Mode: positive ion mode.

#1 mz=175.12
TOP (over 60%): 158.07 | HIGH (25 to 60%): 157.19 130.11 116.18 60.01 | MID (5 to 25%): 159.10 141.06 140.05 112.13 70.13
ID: Ion formula probably C6H15N4O2+. The call may need more than this one scan. RT 5.8 min. CE 35.

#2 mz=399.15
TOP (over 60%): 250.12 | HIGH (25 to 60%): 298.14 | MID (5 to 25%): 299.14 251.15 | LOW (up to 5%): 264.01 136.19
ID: Ion formula probably C15H23N6O5S+. The call may need more than this one scan. RT 5.9 min. CE 35.
Chance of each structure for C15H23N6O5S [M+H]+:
- S-adenosyl-L-methionine, C[S+](CCC(N)C(=O)O)CC1OC(n2cnc3c(N)ncnc32)C(O)C1O, p=0.30
- other, p=0.70

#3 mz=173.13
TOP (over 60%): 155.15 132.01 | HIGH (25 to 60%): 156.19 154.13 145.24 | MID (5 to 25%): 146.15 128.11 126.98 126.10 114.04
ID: Ion formula probably C8H17N2O2+. The call may need more than this one scan. The spectrum may be mixed. RT 11.6 min. CE 35.

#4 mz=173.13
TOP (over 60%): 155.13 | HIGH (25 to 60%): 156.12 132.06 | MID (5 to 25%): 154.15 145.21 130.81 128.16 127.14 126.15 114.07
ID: Ion formula probably C8H17N2O2+. The call may need more than this one scan. RT 11.6 min. CE 35.

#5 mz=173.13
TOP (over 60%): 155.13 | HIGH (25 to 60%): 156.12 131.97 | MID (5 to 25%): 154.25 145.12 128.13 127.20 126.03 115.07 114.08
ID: Ion formula probably C8H17N2O2+. The call may need more than this one scan. The spectrum may be mixed. RT 11.7 min. CE 35.

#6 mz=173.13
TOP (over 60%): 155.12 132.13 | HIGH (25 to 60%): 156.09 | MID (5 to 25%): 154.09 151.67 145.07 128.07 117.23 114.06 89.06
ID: Ion formula probably C8H17N2O2+. The call may need more than this one scan. The spectrum may be mixed. RT 12.0 min. CE 35.

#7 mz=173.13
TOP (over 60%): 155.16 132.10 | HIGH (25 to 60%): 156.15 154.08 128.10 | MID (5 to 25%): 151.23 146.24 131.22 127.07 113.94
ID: Ion formula probably C8H17N2O2+. The call may need more than this one scan. RT 12.1 min. CE 35.

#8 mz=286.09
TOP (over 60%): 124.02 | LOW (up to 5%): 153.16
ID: Ion formula probably C12H16NO7+. The call may need more than this one scan. RT 12.8 min. CE 35.

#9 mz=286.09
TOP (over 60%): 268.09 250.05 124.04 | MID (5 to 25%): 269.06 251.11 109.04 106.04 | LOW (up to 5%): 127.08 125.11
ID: Ion formula probably C12H16NO7+. The call may need more than this one scan. RT 13.2 min. CE 35.

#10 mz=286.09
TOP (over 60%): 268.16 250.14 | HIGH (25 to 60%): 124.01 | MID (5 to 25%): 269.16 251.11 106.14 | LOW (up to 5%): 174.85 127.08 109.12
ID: Ion formula probably C12H16NO7+. The call may need more than this one scan. RT 13.2 min. CE 35.

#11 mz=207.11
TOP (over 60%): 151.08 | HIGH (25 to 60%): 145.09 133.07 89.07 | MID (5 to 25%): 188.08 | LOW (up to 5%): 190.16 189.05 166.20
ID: Ion formula probably C11H15N2O2+. The call may need more than this one scan. RT 14.0 min. CE 35.

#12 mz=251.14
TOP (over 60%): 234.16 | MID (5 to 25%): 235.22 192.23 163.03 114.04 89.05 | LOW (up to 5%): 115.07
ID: Ion formula probably C13H19N2O3+. The call may need more than this one scan. The spectrum may be mixed. RT 14.5 min. CE 35.

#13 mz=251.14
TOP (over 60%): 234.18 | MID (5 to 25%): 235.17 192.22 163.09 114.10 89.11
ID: Ion formula probably C13H19N2O3+. The call may need more than this one scan. The spectrum may be mixed. RT 14.5 min. CE 35.

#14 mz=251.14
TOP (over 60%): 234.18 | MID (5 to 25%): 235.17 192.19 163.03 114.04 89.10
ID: Ion formula probably C13H19N2O3+. The call may need more than this one scan. The spectrum may be mixed. RT 14.5 min. CE 35.

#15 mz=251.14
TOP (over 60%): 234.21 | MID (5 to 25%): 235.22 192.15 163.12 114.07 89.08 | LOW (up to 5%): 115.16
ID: Ion formula probably C13H19N2O3+. The call may need more than this one scan. The spectrum may be mixed. RT 14.6 min. CE 35.

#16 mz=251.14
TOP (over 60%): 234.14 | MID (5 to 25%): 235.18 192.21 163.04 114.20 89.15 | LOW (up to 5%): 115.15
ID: Ion formula probably C13H19N2O3+. The call may need more than this one scan. The spectrum may be mixed. RT 14.8 min. CE 35.

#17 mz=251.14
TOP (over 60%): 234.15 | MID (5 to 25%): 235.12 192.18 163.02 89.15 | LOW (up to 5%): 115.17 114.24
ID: Ion formula probably C13H19N2O3+. The call may need more than this one scan. RT 14.9 min. CE 35.

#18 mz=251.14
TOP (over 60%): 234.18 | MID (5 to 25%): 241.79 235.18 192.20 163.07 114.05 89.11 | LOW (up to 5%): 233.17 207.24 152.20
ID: Ion formula probably C13H19N2O3+. The call may need more than this one scan. The spectrum may be mixed. RT 14.9 min. CE 35.

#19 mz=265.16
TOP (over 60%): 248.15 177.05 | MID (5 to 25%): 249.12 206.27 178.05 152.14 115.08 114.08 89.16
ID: Ion formula probably C14H21N2O3+. The call may need more than this one scan. RT 15.7 min. CE 35.

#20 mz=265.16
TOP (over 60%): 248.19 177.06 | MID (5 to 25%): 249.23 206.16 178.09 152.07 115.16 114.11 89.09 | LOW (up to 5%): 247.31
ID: Ion formula probably C14H21N2O3+. The call may need more than this one scan. RT 15.8 min. CE 35.

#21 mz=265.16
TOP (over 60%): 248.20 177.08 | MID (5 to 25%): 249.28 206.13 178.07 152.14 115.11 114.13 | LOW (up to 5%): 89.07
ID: Ion formula probably C14H21N2O3+. The call may need more than this one scan. RT 16.5 min. CE 35.

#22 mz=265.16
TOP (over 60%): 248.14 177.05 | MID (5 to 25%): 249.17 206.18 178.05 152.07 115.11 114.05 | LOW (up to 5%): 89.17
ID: Ion formula probably C14H21N2O3+. The call may need more than this one scan. RT 16.5 min. CE 35.

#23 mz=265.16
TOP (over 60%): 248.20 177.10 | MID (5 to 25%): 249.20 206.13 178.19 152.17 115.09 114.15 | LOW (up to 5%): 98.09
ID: Ion formula probably C14H21N2O3+. The call may need more than this one scan. RT 16.6 min. CE 35.

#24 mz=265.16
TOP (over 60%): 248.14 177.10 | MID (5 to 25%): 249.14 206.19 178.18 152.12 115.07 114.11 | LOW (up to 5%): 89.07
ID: Ion formula probably C14H21N2O3+. The call may need more than this one scan. RT 16.7 min. CE 35.

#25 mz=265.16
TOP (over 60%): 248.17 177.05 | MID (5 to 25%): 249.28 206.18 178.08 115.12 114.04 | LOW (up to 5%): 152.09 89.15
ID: Ion formula probably C14H21N2O3+. The call may need more than this one scan. RT 16.7 min. CE 35.

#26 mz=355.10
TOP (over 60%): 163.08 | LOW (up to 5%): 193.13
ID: Ion formula probably C16H19O9+. The call may need more than this one scan. RT 18.4 min. CE 35.

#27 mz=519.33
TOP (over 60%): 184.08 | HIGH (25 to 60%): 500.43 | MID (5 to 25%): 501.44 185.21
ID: Ion formula probably C30H47O7+. The call may need more than this one scan. RT 37.1 min. CE 35.

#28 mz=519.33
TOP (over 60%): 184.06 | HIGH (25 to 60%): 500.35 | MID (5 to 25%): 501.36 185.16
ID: Ion formula probably C30H47O7+. The call may need more than this one scan. RT 37.2 min. CE 35.

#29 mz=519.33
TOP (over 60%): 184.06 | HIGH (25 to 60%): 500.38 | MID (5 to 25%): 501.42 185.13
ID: Ion formula probably C30H47O7+. The call may need more than this one scan. RT 37.2 min. CE 35.

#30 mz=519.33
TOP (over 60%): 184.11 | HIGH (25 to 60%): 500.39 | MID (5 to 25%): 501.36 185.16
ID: Ion formula probably C30H47O7+. The call may need more than this one scan. RT 37.2 min. CE 35.

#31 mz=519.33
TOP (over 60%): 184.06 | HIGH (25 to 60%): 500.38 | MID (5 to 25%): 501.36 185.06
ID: Ion formula probably C30H47O7+. The call may need more than this one scan. RT 37.3 min. CE 35.

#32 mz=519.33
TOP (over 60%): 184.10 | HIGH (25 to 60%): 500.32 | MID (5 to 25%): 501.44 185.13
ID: Ion formula probably C30H47O7+. The call may need more than this one scan. RT 37.4 min. CE 35.

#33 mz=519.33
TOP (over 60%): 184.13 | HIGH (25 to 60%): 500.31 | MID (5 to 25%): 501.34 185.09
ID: Ion formula probably C30H47O7+. The call may need more than this one scan. RT 37.4 min. CE 35.

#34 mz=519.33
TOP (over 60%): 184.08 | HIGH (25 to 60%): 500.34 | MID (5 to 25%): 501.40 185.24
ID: Ion formula probably C30H47O7+. The call may need more than this one scan. RT 37.4 min. CE 35.

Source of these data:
Species named by the depositors: Solanum melongena
Instrument: LTQ-FT (Thermo Fisher Scientific)
Sample: tissue: fruit; organism: Solanum melongena; cultivar: Senryounigou
Title: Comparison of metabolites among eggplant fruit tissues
